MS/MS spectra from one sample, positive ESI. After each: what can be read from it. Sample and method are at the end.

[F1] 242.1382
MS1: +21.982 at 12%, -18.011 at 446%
57.0344:30% C3H5O+
76.0401:29% C2H6NO2+
84.0452:13% C4H6NO+
86.0974:25% C5H12N+
91.0546:100% C7H7+
93.0705:26% C7H9+
111.0811:14% C7H11O+
114.0550:65% C5H8NO2+
121.1014:45% C9H13+
139.1118:51% C9H15O+
149.0965:13% C10H13O+ (C2H7NO3 lost)
154.0419:21%
167.1068:79% C10H15O2+ (C2H5NO2 lost)
177.9808:28%
196.1336:31% C11H18NO2+ (CH2O2 lost)
197.0903:30%
197.1287:23%
200.0719:22%
Call: Ion C12H20NO4+, likely [M+H]+ of C12H19NO4; structure open. Likely class: Carboxylic acids and derivatives. Estimated probability 0.84. It comes off at 9.2 min. Energy setting: 30.

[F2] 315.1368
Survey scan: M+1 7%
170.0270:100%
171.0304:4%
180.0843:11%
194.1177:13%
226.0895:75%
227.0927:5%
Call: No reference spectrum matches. Tentative formulas, best first: C14H23N2O4S+ (score 0.56, explains 87%). If right, neutral C14H22N2O4S, [M+H]+. If C14H23N2O4S+: fragments: 226.0895 C11H16NO2S+, 194.1177 C11H16NO2+, 180.0843 C10H14NS+, 170.0270 C7H8NO2S+. It comes off at 9.3 min. Energy setting: 30.

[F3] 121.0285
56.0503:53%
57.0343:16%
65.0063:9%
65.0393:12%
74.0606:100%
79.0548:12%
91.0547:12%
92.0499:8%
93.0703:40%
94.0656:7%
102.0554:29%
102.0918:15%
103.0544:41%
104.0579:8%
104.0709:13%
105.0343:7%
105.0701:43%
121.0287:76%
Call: Best ion formula, uncertain: C7H5O2+. This spectrum alone may not be enough to confirm it. The spectrum may be mixed. It comes off at 9.2 min. Energy setting: 30.

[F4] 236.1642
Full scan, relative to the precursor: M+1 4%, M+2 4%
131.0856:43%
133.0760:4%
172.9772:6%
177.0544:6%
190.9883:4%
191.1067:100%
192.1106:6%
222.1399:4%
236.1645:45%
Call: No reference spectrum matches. Tentative formulas, best first: C14H22NO2+ (score 0.79, explains 58%). If right, neutral C14H21NO2, [M+H]+. If C14H22NO2+: fragment formulas: 191.1067 C12H15O2+, 131.0856 C10H11+. Neutral losses: C2H7N to 191.1067. It comes off at 9.3 min. Energy setting: 30.

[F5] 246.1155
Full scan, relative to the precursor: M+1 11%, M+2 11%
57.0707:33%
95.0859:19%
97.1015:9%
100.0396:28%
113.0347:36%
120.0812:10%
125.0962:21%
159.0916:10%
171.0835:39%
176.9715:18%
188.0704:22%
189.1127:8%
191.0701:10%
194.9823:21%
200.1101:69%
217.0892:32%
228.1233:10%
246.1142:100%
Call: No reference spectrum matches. No confident formula. Neutral losses: CH2O2 to 200.1101, C2H5NO2 to 171.0835. Fragments with one fitting formula: 125.0962 C8H13O+, 100.0396 C4H6NO2+, 97.1015 C7H13+, 95.0859 C7H11+. It comes off at 9.2 min. Energy setting: 30.

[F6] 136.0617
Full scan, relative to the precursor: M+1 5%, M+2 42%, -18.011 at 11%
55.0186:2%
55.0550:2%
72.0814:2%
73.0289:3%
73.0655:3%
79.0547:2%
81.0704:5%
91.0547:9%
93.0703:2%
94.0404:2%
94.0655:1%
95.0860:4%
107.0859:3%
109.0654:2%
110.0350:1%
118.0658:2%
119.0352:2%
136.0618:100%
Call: Best ion formula, uncertain: C5H6N5+. It comes off at 9.2 min. Energy setting: 30.

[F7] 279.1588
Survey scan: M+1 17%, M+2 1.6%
57.0707:28% C4H9+
149.0233:100% C8H5O3+
150.0268:6%
Call: Tentatively Dibutyl phthalate, CCCCOC(=O)c1ccccc1C(=O)OCCCC or a related isomer (C16H22O4, [M+H]+). Estimated probability 0.55. It comes off at 9.2 min. Energy setting: 30.
Ranked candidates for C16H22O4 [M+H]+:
Dibutyl phthalate, CCCCOC(=O)c1ccccc1C(=O)OCCCC: 55%
Diisobutyl phthalate, CC(C)COC(=O)c1ccccc1C(=O)OCC(C)C: 11%
none of these: 34%

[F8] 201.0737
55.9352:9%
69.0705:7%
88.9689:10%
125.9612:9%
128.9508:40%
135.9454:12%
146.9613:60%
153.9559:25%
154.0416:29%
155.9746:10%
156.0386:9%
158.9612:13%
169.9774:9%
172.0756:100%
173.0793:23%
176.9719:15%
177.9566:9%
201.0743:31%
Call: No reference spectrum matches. No confident formula. Fragments with one fitting formula: 69.0705 C5H9+. The spectrum may be mixed. It comes off at 9.2 min. Energy setting: 30.

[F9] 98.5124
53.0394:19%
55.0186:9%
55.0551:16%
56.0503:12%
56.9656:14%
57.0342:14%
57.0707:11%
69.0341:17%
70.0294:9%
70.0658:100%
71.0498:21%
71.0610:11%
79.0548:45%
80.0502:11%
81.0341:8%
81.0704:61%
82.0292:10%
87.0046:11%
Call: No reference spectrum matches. No confident formula. The spectrum may be mixed. It comes off at 9.2 min. Energy setting: 30.

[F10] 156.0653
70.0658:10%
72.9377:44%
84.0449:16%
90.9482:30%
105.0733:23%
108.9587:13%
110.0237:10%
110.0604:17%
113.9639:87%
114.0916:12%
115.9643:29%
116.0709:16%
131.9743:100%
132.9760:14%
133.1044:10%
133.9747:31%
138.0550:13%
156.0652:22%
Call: Best ion formula, uncertain: C7H10NO3+. This spectrum alone may not be enough to confirm it. Some main peaks are unassigned, so the spectrum may be mixed. The spectrum may be mixed. It comes off at 9.2 min. Energy setting: 30.

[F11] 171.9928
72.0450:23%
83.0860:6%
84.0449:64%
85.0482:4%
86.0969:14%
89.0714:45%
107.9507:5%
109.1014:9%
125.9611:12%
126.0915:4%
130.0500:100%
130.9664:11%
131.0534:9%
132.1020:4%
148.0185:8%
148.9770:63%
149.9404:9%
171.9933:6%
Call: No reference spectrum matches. No confident formula. The spectrum may be mixed. It comes off at 9.3 min. Energy setting: 30.

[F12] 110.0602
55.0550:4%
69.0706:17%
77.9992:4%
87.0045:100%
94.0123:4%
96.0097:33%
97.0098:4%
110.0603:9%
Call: Best ion formula, uncertain: C6H8NO+. This spectrum alone may not be enough to confirm it. Some main peaks are unassigned, so the spectrum may be mixed. The spectrum may be mixed. It comes off at 9.2 min. Energy setting: 30.

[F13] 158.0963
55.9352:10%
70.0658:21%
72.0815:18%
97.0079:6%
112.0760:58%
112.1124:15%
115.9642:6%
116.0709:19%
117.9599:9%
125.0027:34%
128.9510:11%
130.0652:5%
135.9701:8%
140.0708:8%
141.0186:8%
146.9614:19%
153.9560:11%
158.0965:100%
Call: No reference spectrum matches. No confident formula. Fragments with one fitting formula: 130.0652 C9H8N+, 70.0658 C4H8N+. Often a marker: 70.0658 (proline immonium); isomers are possible. The spectrum may be mixed. It comes off at 9.2 min. Energy setting: 30.

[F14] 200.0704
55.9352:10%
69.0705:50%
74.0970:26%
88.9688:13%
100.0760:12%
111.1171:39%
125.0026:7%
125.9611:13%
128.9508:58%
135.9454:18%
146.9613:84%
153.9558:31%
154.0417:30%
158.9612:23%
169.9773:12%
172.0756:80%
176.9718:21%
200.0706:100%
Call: Best ion formula, uncertain: C12H10NO2+. This spectrum alone may not be enough to confirm it. Some main peaks are unassigned, so the spectrum may be mixed. The spectrum may be mixed. It comes off at 9.2 min. Energy setting: 30.

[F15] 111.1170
55.0550:25% C4H7+ (C4H8 lost)
57.0707:4%
68.0501:10%
69.0705:100% C5H9+ (C3H6 lost)
70.0658:4%
70.0739:3%
83.0497:3%
83.0608:5%
83.0861:3%
87.0045:41%
88.0045:12%
94.0292:3%
96.0097:11%
97.0099:20%
98.0075:7%
99.0141:3%
Call: Best ion formula, uncertain: C8H15+. Estimated probability 0.83. The spectrum may be mixed. It comes off at 9.2 min. Energy setting: 30.

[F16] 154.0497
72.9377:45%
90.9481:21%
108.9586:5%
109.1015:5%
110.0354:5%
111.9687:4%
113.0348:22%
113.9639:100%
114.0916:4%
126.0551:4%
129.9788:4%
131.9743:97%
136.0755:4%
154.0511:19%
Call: Reads as inorganic or metal-containing ion. Estimated probability 0.80. The spectrum may be mixed. It comes off at 9.2 min. Energy setting: 30.

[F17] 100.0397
58.0295:100% C2H4NO+ (C2H2O lost)
60.0451:60%
69.0341:71%
82.0655:24%
Call: Ion C4H6NO2+, likely [M+H]+ of C4H5NO2; structure open. Estimated probability 0.81. The spectrum may be mixed. It comes off at 9.3 min. Energy setting: 30.

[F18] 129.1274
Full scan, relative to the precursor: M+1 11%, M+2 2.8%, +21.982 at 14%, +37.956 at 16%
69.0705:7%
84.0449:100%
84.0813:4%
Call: Best ion formula, uncertain: C8H17O+. This ion alone may not settle the call. Some main peaks are unassigned, so the spectrum may be mixed. It comes off at 9.2 min. Energy setting: 30.

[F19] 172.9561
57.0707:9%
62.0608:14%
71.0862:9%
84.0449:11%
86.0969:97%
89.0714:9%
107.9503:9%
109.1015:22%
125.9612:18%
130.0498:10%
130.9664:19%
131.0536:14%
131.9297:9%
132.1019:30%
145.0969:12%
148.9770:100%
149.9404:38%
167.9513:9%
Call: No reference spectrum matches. No confident formula. It comes off at 9.2 min. Energy setting: 30.

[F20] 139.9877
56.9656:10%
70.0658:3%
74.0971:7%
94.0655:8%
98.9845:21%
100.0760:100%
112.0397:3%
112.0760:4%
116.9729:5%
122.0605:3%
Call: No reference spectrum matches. No confident formula. The spectrum may be mixed. It comes off at 9.2 min. Energy setting: 30.

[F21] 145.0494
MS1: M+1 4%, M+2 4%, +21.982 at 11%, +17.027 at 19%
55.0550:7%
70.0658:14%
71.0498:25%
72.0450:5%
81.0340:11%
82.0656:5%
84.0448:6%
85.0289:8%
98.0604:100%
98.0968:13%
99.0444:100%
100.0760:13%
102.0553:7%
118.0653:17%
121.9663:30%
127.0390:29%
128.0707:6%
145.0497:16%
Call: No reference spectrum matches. No confident formula. Neutral losses: H2O to 127.0390, CH2O2 to 99.0444, CH2O2 + H2O to 81.0340, C2H2O3 to 71.0498. Fragments with one fitting formula: 127.0390 C6H7O3+, 99.0444 C5H7O2+, 85.0289 C4H5O2+, 84.0448 C4H6NO+, 82.0656 C5H8N+, 81.0340 C5H5O+, 72.0450 C3H6NO+, 71.0498 C4H7O+. It comes off at 9.3 min. Energy setting: 30.

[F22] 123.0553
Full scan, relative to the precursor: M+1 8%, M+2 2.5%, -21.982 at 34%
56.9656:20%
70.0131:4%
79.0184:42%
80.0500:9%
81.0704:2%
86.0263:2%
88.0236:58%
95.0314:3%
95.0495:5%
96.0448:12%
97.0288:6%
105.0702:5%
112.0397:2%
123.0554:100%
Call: Ion C6H7N2O+, likely [M+H]+ of C6H6N2O; structure open. It comes off at 9.2 min. Energy setting: 30.

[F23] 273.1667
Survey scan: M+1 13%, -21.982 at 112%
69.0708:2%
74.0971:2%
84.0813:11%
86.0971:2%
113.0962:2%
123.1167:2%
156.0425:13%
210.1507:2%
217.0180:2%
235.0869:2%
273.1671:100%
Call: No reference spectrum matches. No confident formula. Fragments with one fitting formula: 123.1167 C9H15+, 74.0971 C4H12N+. It comes off at 9.2 min. Energy setting: 30.

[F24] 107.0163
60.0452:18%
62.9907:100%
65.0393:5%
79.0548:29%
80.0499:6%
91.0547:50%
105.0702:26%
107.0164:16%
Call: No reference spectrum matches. No confident formula. The spectrum may be mixed. It comes off at 9.3 min. Energy setting: 30.

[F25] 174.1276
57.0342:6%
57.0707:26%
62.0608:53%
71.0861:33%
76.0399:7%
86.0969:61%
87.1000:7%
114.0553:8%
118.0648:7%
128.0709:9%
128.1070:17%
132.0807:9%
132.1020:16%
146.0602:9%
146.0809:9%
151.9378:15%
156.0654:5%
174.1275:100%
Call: Best ion formula, uncertain: C12H16N+. The spectrum may be mixed. It comes off at 9.2 min. Energy setting: 30.

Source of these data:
Species: Mus musculus
Acquired on: Thermo Q Exactive Orbitrap
Sample metadata: method: positive mode; time: day 21 after surgery; strain: C57BL/6; material: kidney; treatment: sham surgery
Study: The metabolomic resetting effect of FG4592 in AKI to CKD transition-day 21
